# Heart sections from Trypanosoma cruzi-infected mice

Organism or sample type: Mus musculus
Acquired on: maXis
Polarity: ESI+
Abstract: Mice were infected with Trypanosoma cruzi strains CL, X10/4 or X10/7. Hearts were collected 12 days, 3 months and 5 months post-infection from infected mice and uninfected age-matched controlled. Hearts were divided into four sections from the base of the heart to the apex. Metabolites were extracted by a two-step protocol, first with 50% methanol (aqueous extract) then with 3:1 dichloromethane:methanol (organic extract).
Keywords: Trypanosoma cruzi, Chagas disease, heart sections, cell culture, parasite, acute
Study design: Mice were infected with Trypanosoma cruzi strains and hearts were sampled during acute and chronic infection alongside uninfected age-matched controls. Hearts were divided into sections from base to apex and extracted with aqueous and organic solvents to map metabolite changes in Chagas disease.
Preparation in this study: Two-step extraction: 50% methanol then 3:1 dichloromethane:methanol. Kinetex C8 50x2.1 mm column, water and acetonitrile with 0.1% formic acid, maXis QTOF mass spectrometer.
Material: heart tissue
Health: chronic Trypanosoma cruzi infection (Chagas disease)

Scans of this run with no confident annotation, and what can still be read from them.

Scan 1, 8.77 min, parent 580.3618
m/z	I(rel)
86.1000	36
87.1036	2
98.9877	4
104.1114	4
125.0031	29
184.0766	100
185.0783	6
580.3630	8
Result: C28H55NO9P+; most likely C28H54NO9P as [M+H]+. No structure assigned. Likely class: Glycerophospholipids. Estimated probability 0.94.

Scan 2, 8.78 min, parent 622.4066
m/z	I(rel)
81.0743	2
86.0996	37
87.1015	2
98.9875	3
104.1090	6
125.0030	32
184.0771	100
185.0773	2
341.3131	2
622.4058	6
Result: Composition C31H61NO9P+; not identified further. A better scan would help confirm this.

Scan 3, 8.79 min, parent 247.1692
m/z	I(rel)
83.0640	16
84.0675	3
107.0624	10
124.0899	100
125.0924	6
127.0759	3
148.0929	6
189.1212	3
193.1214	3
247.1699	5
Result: Ion formula probably C16H23O2+. A better scan would help confirm this. Some main peaks are unassigned, so the spectrum may be mixed.

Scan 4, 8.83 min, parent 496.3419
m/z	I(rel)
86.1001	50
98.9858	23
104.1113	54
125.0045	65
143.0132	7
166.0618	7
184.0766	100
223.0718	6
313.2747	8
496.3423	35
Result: Composition C24H51NO7P+; not identified further. A better scan would help confirm this. Some main peaks are unassigned, so the spectrum may be mixed.

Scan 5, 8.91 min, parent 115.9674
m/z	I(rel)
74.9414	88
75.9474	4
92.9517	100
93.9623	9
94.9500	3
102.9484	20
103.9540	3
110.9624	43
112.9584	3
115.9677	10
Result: Reads as inorganic or metal-containing ion. Estimated probability 0.80.

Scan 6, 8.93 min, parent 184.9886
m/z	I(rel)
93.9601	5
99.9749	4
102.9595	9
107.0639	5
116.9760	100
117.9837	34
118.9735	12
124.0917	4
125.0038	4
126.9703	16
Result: Reads as inorganic or metal-containing ion. Estimated probability 0.80.

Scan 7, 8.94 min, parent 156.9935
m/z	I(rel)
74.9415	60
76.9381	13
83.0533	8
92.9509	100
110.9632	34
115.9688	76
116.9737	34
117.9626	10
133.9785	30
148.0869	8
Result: Reads as inorganic or metal-containing ion. Estimated probability 0.80.

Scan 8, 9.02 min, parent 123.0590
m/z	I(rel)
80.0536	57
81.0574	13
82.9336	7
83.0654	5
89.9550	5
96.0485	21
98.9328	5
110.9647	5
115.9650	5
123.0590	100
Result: Precursor loses HCN to 96.0485, HNCO to 80.0536.

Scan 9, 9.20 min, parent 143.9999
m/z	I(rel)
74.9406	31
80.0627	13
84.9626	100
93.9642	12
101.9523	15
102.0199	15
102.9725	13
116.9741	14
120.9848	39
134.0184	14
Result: Reads as inorganic or metal-containing ion. A better scan would help confirm this. Estimated probability 0.75.

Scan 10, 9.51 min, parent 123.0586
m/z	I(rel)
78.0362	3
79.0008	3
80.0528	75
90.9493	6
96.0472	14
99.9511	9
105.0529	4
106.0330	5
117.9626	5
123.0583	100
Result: Precursor loses HCN to 96.0472, HNCO to 80.0528.

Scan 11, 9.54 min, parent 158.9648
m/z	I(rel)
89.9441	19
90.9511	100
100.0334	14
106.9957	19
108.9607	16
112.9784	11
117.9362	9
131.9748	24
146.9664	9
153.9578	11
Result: Reads as inorganic or metal-containing ion. A better scan would help confirm this. Estimated probability 0.73.

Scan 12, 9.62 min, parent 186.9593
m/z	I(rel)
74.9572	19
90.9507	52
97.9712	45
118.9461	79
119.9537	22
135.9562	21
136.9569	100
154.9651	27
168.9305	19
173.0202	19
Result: Reads as inorganic or metal-containing ion. A better scan would help confirm this. Estimated probability 0.73.

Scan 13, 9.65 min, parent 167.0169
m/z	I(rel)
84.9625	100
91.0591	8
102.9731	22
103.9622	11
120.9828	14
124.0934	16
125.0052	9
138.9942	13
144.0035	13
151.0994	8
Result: Reads as inorganic or metal-containing ion. Estimated probability 0.80.

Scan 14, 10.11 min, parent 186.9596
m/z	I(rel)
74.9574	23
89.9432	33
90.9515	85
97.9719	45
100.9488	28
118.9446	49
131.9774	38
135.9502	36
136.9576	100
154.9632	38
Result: Reads as inorganic or metal-containing ion. Estimated probability 0.80.

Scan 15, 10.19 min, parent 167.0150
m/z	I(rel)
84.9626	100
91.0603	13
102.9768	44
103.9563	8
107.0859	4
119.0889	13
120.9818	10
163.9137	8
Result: Reads as inorganic or metal-containing ion. Estimated probability 0.80.

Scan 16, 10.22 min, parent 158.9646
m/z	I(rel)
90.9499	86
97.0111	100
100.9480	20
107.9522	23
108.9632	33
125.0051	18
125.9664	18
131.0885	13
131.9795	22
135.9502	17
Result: Reads as inorganic or metal-containing ion. A better scan would help confirm this. Estimated probability 0.78.

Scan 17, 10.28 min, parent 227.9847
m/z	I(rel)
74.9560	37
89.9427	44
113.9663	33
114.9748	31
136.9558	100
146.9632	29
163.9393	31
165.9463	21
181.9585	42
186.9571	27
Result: Reads as inorganic or metal-containing ion. A better scan would help confirm this. Estimated probability 0.68.
